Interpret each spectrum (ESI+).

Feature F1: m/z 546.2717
76.0395 36 C2H6NO2+
81.0701 12 C6H9+
89.0597 12 C4H9O2+
95.0854 14 C7H11+
107.0856 13 C8H11+
158.0813 22 C7H12NO3+
159.1173 19 C12H15+
185.1328 12 C14H17+
199.1481 18 C15H19+
209.1326 25 C16H17+
213.1642 16 C16H21+
227.1432 22 C16H19O+
319.2415 35 C24H31+
337.2518 65 C24H33O+
338.2563 14
412.2846 100
413.2885 32
430.2946 20
Result: The ion is C26H44NO9S+. Confidence 0.99. Retention time: 205 s.

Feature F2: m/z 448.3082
76.0395 15 C2H6NO2+
81.0700 23 C6H9+
89.0597 26
95.0856 21 C7H11+
107.0856 17 C8H11+
109.1011 16 C8H13+
121.1010 17
133.1009 13
136.0618 100
137.0457 14
145.1008 14 C11H13+
159.1170 16 C12H15+
209.1333 17 C16H17+
271.2057 13 C19H27O+
319.2419 17 C24H31+
337.2512 22 C24H33O+
412.2848 31 C26H38NO3+ (loss of 2 H2O)
413.2993 14
Result: Best ion formula, uncertain: C26H42NO5+. A better scan would help confirm this. Confidence 0.54. Retention time: 206 s.
Structure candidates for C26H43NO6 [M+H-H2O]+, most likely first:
glycocholic acid, CC(CCC(=O)NCC(=O)O)C1CCC2C3C(O)CC4CC(O)CCC4(C)C3CC(O)C12C: 28%
not listed: 72%

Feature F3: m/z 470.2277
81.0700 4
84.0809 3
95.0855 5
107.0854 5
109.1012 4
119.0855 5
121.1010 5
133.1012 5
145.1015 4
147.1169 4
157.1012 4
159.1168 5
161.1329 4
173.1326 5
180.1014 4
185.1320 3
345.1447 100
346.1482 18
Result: Ranked ion formulas (unconfirmed): C25H32N3O6+ 0.42. Low-mass fragments fit 159.1168 C12H15+. Retention time: 203 s.

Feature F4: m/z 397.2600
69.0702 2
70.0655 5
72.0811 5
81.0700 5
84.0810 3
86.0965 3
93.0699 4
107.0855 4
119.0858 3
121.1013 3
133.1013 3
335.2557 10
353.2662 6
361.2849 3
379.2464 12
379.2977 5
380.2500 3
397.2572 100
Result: Neutral losses: HCl to 361.2849. Low-mass fragments fit 119.0858 C9H11+, 107.0855 C8H11+, 93.0699 C7H9+, 86.0965 C5H12N+, 84.0810 C5H10N+, 81.0700 C6H9+, 72.0811 C4H10N+, 70.0655 C4H8N+, 69.0702 C5H9+. Possible markers: 86.0965 (leucine or isoleucine immonium), 84.0810 (lysine or pipecolate immonium), 70.0655 (proline immonium). Retention time: 205 s.

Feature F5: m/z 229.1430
67.0546 7 C5H7+
81.0700 24 C6H9+
91.0542 11 C7H7+
97.0647 6 C6H9O+
105.0698 17 C8H9+
107.0854 7 C8H11+
119.0856 15 C9H11+
121.1012 13
123.1167 19 C9H15+
133.1009 6
147.1167 93 C11H15+ (loss of CH6O4)
148.1202 12
157.1012 17 C12H13+ (loss of H8O4)
165.1274 46 C11H17O+ (loss of CH2O2 + H2O)
166.1308 7
175.1117 23 C12H15O+ (loss of 3 H2O)
193.1221 9 C12H17O2+ (loss of 2 H2O)
229.1432 100 C12H21O4+ precursor
Result: Probably FA 12:2;O2, C12H20O4, as [M+H]+. Confidence 0.77. Retention time: 208 s.

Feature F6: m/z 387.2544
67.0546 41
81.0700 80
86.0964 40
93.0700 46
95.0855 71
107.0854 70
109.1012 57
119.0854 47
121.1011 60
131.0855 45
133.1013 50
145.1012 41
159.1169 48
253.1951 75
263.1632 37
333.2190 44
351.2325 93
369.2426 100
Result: Neutral losses: 2 H2O to 351.2325. Low-mass fragments fit 159.1169 C12H15+, 145.1012 C11H13+, 131.0855 C10H11+, 119.0854 C9H11+, 109.1012 C8H13+, 107.0854 C8H11+, 95.0855 C7H11+, 93.0700 C7H9+, 86.0964 C5H12N+, 81.0700 C6H9+, 67.0546 C5H7+. Possible markers: 86.0964 (leucine or isoleucine immonium). Retention time: 207 s.

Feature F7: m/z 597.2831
89.0597 8 C4H9O2+
107.0857 7 C8H11+
121.1012 7
126.0219 46 C2H8NO3S+
135.1166 6 C10H15+
159.1167 7 C12H15+
161.1323 9 C12H17+
175.1481 10 C13H19+
201.1634 17 C15H21+
208.0635 16 C7H14NO4S+
215.1793 12 C16H23+
321.2564 7
337.2520 8
339.2676 13 C24H35O+
462.2672 10 C22H40NO9+
464.2825 100
465.2859 32
482.2929 10
Result: [M+NH4]+ of C26H45NO9S2; probably Taurochenodeoxycholic acid 3-sulfate, CC(CCC(=O)NCCS(=O)(=O)O)C1CCC2C3C(O)CC4CC(OS(=O)(=O)O)CCC4(C)C3CCC12C or a near isomer. Confidence 0.89. Retention time: 209 s.
Structure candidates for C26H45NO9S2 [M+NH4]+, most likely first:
Taurochenodeoxycholic acid 3-sulfate, CC(CCC(=O)NCCS(=O)(=O)O)C1CCC2C3C(O)CC4CC(OS(=O)(=O)O)CCC4(C)C3CCC12C: 38%
Taurochenodeoxycholic acid 7-sulfate, CC(CCC(=O)NCCS(=O)(=O)O)C1CCC2C3C(OS(=O)(=O)O)CC4CC(O)CCC4(C)C3CCC12C: 12%
taurodeoxycholic acid 3-sulfate, CC(CCC(=O)NCCS(=O)(=O)O)C1CCC2C3CCC4CC(OS(=O)(=O)O)CCC4(C)C3CC(O)C12C: 9%
not listed: 41%

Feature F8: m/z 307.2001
83.0856 4 C6H11+
122.0964 34 C8H12N+
123.0997 3
126.0913 7 C7H12NO+
164.1069 12 C10H14NO+
182.1176 100 C10H16NO2+
183.1209 11
247.1803 18 C15H23N2O+ (loss of C2H4O2)
248.1839 4
307.2000 9 C17H27N2O3+ precursor
Result: Best ion formula, uncertain: C17H27N2O3+. Confidence 0.51. Retention time: 211 s.

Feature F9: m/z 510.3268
81.0699 15 C6H9+
93.0698 11 C7H9+
95.0855 13 C7H11+
97.1011 8 C7H13+
99.0807 9 C6H11O+
107.0855 12 C8H11+
109.1011 14 C8H13+
119.0857 8 C9H11+
121.1010 8
125.0960 12 C8H13O+
156.0769 17
159.1167 8 C12H15+
184.0733 17 C9H12O4+•
189.1116 10 C9H17O4+
195.1379 9 C12H19O2+
277.2157 19 C18H29O2+
411.2505 100
412.2532 42
Result: The ion is C24H48NO10+. A better scan would help confirm this. Confidence 0.93. Retention time: 210 s.

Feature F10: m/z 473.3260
81.0700 59 C6H9+
93.0698 54 C7H9+
95.0855 84 C7H11+
105.0698 55 C8H9+
107.0855 76 C8H11+
109.1011 58 C8H13+
110.0713 100
119.0855 76 C9H11+
121.1011 69
133.1010 80
135.1168 47 C10H15+
145.1011 66 C11H13+
147.1168 66 C11H15+
159.1168 81 C12H15+
161.1326 78 C12H17+
173.1324 70 C13H17+
175.1482 51 C13H19+
187.1479 56 C14H19+
Result: The ion is C29H45O5+. Confidence 1.00. Retention time: 205 s.

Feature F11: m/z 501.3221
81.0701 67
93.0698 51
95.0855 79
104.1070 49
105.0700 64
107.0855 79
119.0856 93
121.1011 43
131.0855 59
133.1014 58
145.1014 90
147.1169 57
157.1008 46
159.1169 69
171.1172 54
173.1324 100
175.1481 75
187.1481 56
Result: Low-mass fragments fit 173.1324 C13H17+, 171.1172 C13H15+, 159.1169 C12H15+, 157.1008 C12H13+, 147.1169 C11H15+, 145.1014 C11H13+, 131.0855 C10H11+, 119.0856 C9H11+, 107.0855 C8H11+, 105.0700 C8H9+, 104.1070 C5H14NO+, 95.0855 C7H11+, 93.0698 C7H9+, 81.0701 C6H9+. Possible markers: 104.1070 (choline). Retention time: 209 s.

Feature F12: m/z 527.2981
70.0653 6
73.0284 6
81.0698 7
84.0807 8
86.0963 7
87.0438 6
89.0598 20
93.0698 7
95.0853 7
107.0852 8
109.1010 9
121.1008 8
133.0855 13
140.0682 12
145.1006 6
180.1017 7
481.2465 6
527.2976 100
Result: Low-mass fragments fit 145.1006 C11H13+, 109.1010 C8H13+, 107.0852 C8H11+, 95.0853 C7H11+, 93.0698 C7H9+, 89.0598 C4H9O2+, 87.0438 C4H7O2+, 86.0963 C5H12N+, 84.0807 C5H10N+, 81.0698 C6H9+, 73.0284 C3H5O2+, 70.0653 C4H8N+. Possible markers: 89.0598 (polyethylene glycol unit), 86.0963 (leucine or isoleucine immonium), 84.0807 (lysine or pipecolate immonium). Retention time: 213 s.

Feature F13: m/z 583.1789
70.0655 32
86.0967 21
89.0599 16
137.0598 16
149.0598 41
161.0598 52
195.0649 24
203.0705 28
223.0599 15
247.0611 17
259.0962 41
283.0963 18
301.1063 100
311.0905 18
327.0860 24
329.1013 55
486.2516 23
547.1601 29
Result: Ranked ion formulas (unconfirmed): C29H26F3N4O6+ 0.22. Neutral losses: 2 H2O to 547.1601. Low-mass fragments fit 89.0599 C4H9O2+, 86.0967 C5H12N+, 70.0655 C4H8N+. Possible markers: 89.0599 (polyethylene glycol unit), 86.0967 (leucine or isoleucine immonium), 70.0655 (proline immonium). Retention time: 203 s.

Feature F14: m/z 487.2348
81.0701 14 C6H9+
95.0855 15 C7H11+
103.0390 17 C4H7O3+
107.0855 18 C8H11+
109.1012 16 C8H13+
119.0857 15 C9H11+
145.1013 25 C11H13+
147.1169 22 C11H15+
159.1168 18 C12H15+
197.1324 21 C15H17+
199.1480 15 C15H19+
243.1378 73 C16H19O2+
307.2412 53 C23H31+
335.2365 31
353.2476 100
354.2509 30
371.2581 40
389.2692 19 C24H37O4+ (loss of H2O4S)
Result: Likely formula C24H38O8S ([M+H]+, ion C24H39O8S+). Confidence 0.93. Retention time: 210 s.

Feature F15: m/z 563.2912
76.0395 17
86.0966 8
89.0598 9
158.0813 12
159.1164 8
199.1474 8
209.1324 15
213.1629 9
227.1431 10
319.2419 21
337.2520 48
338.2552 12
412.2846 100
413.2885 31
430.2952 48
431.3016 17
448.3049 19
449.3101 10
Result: Low-mass fragments fit 159.1164 C12H15+, 158.0813 C7H12NO3+, 89.0598 C4H9O2+, 86.0966 C5H12N+, 76.0395 C2H6NO2+. Retention time: 205 s.

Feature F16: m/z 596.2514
70.0655 14 C4H8N+
72.0811 10 C4H10N+
86.0964 16 C5H12N+
126.0220 100 C2H8NO3S+
206.1177 17 C12H16NO2+
208.0638 13 C7H14NO4S+
209.1329 16 C16H17+
227.1443 12
301.1063 25
319.2419 19 C24H31+
337.2520 49 C24H33O+
338.2552 11
355.2620 10 C24H35O2+
442.2692 10
462.2672 62 C22H40NO9+
463.2704 20
480.2781 30 C22H42NO10+
481.2809 13
Result: Tentatively 3-Sulfocholyltaurine, CC(CCC(=O)NCCS(=O)(=O)O)C1CCC2C3C(O)CC4CC(OS(=O)(=O)O)CCC4(C)C3CC(O)C12C or a related isomer (C26H45NO10S2, [M+H]+). Likely class: Steroids and steroid derivatives. Confidence 0.51. Retention time: 204 s.
Structure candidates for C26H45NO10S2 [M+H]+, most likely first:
3-Sulfocholyltaurine, CC(CCC(=O)NCCS(=O)(=O)O)C1CCC2C3C(O)CC4CC(OS(=O)(=O)O)CCC4(C)C3CC(O)C12C: 13%
CC(CCC(=O)NCCS(=O)(=O)O)C1CCC2C3C(OS(=O)(=O)O)CC4CC(O)CCC4(C)C3CC(O)C12C: 6%
CC(CCC(=O)NCCS(=O)(=O)O)C1CCC2C3C(OS(=O)(=O)O)C(O)C4CC(O)CCC4(C)C3CCC12C: 3%
not listed: 78%

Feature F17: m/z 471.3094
81.0700 26 C6H9+
95.0855 38 C7H11+
105.0699 31 C8H9+
107.0855 34 C8H11+
109.1011 25 C8H13+
119.0855 50 C9H11+
121.1012 30
131.0854 29 C10H11+
133.1012 44
145.1012 41 C11H13+
147.1168 26 C11H15+
157.1012 27 C12H13+
159.1168 53 C12H15+
161.1325 100 C12H17+
171.1167 27 C13H15+
173.1325 47 C13H17+
187.1482 30 C14H19+
429.2613 32 C26H37O5+ (loss of C3H6)
Result: Likely formula C29H42O5 ([M+H]+, ion C29H43O5+). Confidence 0.86. Retention time: 213 s.

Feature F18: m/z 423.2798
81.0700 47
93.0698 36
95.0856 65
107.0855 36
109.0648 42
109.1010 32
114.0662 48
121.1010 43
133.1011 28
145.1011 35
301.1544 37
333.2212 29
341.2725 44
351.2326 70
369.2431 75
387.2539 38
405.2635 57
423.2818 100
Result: Low-mass fragments fit 145.1011 C11H13+, 109.1010 C8H13+, 109.0648 C7H9O+, 107.0855 C8H11+, 95.0856 C7H11+, 93.0698 C7H9+, 81.0700 C6H9+. Retention time: 206 s.

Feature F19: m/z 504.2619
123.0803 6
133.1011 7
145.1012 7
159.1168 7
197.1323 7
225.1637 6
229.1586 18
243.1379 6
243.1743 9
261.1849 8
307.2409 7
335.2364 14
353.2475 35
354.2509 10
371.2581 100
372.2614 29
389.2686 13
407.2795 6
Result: The ion is C24H42NO8S+. Retention time: 210 s.

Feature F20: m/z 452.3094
81.0700 7 C6H9+
93.0696 4 C7H9+
95.0603 5 C5H7N2+
95.0855 6 C7H11+
107.0854 6 C8H11+
109.1014 5 C8H13+
110.0713 52 C5H8N3+
112.0869 5 C5H10N3+
119.0855 4 C9H11+
121.1010 5
133.1011 4
145.1012 5 C11H13+
147.1167 4 C11H15+
156.0768 31 C6H10N3O2+
159.1169 5 C12H15+
397.3116 5
406.3056 17 C23H40N3O3+ (loss of CH2O2)
452.3119 100 C24H42N3O5+ precursor
Result: Likely formula C24H41N3O5 ([M+H]+, ion C24H42N3O5+). A better scan would help confirm this. Confidence 0.81. Retention time: 207 s.
Structure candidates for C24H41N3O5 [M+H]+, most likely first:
O=C(O)CCCCCCCCCCCCCCCCC(=O)NC(Cc1cnc[nH]1)C(=O)O (in silico): 11%
O=C(CCCCCCCC1OC1CCCCCCCCO)NC(Cc1cnc[nH]1)C(=O)O (in silico): 6%
not listed: 83%

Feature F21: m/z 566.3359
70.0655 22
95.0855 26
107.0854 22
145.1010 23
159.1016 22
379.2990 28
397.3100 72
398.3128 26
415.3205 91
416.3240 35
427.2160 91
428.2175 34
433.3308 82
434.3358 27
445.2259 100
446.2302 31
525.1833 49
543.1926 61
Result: Best ion formula, uncertain: C27H52NO9S+. Retention time: 209 s.

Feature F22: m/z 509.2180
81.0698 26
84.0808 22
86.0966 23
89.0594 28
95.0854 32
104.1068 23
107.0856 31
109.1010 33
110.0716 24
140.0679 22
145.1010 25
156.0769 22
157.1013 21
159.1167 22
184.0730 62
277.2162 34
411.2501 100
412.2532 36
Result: Low-mass fragments fit 159.1167 C12H15+, 157.1013 C12H13+, 145.1010 C11H13+, 109.1010 C8H13+, 107.0856 C8H11+, 104.1068 C5H14NO+, 95.0854 C7H11+, 89.0594 C4H9O2+, 86.0966 C5H12N+, 84.0808 C5H10N+, 81.0698 C6H9+. Possible markers: 104.1068 (choline), 89.0594 (polyethylene glycol unit), 84.0808 (lysine or pipecolate immonium). Retention time: 212 s.

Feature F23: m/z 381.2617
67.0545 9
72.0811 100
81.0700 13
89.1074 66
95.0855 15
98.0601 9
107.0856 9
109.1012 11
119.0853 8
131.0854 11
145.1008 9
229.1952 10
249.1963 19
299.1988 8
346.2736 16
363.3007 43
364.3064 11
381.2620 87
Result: Best ion formula, uncertain: C22H37O5+. A better scan would help confirm this. Some main peaks are unassigned, so the spectrum may be mixed. Retention time: 210 s.

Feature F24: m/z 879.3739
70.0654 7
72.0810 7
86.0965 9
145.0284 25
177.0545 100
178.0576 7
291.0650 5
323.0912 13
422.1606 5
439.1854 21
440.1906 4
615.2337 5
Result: Low-mass fragments fit 86.0965 C5H12N+, 72.0810 C4H10N+, 70.0654 C4H8N+. Retention time: 213 s.

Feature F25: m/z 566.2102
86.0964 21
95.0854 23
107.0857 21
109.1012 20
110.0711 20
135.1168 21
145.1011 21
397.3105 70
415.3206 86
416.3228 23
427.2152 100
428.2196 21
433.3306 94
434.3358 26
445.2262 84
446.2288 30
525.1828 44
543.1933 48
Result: Low-mass fragments fit 145.1011 C11H13+, 135.1168 C10H15+, 110.0711 C5H8N3+, 109.1012 C8H13+, 107.0857 C8H11+, 95.0854 C7H11+, 86.0964 C5H12N+. Possible markers: 110.0711 (histidine immonium), 86.0964 (leucine or isoleucine immonium). Retention time: 212 s.

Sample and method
Organism: Mus musculus
Instrument: Q Exactive
Study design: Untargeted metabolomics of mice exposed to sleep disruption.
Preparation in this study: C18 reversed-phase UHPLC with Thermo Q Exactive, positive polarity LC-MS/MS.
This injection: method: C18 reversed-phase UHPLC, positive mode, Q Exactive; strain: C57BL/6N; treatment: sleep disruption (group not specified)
Title: ONR MouseStudy
Tags: Sleep disruption
